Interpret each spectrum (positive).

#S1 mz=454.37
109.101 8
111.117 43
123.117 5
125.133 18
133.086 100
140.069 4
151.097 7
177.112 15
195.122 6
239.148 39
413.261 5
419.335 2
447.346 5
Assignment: Low-mass fragments fit 133.086 C6H13O3+, 125.133 C9H17+, 123.117 C9H15+, 111.117 C8H15+, 109.101 C8H13+. Often a marker: 133.086 (polyethylene glycol unit); isomers are possible. RT 4.5 min.

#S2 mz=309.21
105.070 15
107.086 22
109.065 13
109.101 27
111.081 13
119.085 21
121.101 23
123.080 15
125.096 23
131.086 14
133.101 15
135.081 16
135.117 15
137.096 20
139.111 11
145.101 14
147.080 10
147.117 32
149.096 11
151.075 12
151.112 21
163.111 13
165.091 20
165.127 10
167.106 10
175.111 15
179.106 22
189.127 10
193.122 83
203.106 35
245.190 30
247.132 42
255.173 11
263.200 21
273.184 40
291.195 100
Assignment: Low-mass fragments fit 147.117 C11H15+, 135.117 C10H15+, 133.101 C10H13+, 121.101 C9H13+, 119.085 C9H11+, 109.101 C8H13+, 107.086 C8H11+, 105.070 C8H9+. RT 4.5 min.

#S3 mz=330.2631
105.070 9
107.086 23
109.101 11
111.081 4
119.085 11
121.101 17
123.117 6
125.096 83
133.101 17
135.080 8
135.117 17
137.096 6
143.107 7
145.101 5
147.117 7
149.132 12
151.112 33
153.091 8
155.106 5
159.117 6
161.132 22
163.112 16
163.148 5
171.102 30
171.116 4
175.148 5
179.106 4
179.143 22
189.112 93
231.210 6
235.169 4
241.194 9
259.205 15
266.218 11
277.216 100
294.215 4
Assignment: Low-mass fragments fit 171.102 C9H15O3+, 143.107 C8H15O2+, 125.096 C8H13O+, 121.101 C9H13+, 119.085 C9H11+, 109.101 C8H13+, 107.086 C8H11+, 105.070 C8H9+. RT 4.5 min.

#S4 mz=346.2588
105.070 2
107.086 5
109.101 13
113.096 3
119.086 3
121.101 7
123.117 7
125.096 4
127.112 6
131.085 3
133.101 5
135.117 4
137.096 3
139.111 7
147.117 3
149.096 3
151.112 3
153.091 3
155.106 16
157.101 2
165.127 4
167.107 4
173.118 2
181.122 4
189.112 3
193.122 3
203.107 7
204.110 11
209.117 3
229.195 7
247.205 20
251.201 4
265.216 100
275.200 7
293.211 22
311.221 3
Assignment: Low-mass fragments fit 155.106 C9H15O2+, 127.112 C8H15O+, 123.117 C9H15+, 121.101 C9H13+, 109.101 C8H13+. RT 4.5 min.

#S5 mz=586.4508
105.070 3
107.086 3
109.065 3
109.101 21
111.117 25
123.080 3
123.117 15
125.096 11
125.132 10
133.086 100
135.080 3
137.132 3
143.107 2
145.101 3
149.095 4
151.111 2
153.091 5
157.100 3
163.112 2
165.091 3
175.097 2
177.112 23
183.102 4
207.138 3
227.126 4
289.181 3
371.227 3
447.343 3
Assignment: Low-mass fragments fit 133.086 C6H13O3+, 125.132 C9H17+, 125.096 C8H13O+, 123.117 C9H15+, 111.117 C8H15+, 109.101 C8H13+. Often a marker: 133.086 (polyethylene glycol unit); isomers are possible. RT 4.5 min.

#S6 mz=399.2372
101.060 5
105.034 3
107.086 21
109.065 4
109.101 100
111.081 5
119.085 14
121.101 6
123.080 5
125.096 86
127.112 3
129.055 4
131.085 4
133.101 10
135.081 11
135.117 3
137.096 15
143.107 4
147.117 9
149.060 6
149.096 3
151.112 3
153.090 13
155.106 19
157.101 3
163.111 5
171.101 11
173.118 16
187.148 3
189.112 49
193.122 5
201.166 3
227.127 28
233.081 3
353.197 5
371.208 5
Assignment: Low-mass fragments fit 173.118 C9H17O3+, 137.096 C9H13O+, 135.081 C9H11O+, 133.101 C10H13+, 125.096 C8H13O+, 119.085 C9H11+, 109.101 C8H13+, 107.086 C8H11+. RT 4.4 min.

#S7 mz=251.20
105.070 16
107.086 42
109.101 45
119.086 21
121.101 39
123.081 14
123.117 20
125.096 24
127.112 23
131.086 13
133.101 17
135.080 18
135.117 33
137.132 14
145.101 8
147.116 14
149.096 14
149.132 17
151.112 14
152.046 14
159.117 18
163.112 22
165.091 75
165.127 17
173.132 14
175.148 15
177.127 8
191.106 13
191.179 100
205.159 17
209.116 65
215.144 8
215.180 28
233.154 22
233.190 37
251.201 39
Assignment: Low-mass fragments fit 163.112 C11H15O+, 135.117 C10H15+, 127.112 C8H15O+, 125.096 C8H13O+, 121.101 C9H13+, 119.086 C9H11+, 109.101 C8H13+, 107.086 C8H11+. RT 4.5 min.

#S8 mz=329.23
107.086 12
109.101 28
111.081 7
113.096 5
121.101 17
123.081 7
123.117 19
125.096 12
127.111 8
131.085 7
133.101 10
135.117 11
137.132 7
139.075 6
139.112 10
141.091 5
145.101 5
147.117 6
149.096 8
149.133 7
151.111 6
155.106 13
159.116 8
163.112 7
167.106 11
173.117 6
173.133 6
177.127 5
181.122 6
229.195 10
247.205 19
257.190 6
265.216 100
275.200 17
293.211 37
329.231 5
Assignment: Low-mass fragments fit 159.116 C12H15+, 135.117 C10H15+, 133.101 C10H13+, 125.096 C8H13O+, 123.117 C9H15+, 121.101 C9H13+, 109.101 C8H13+, 107.086 C8H11+. RT 4.5 min.

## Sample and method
Organisms in the study include: Homo sapiens, Felis catus
Acquired on: qExactive
Method: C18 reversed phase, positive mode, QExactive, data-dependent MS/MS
Extract: 70% methanol swab extract
Project: Fermentation Festival Samples GNPS
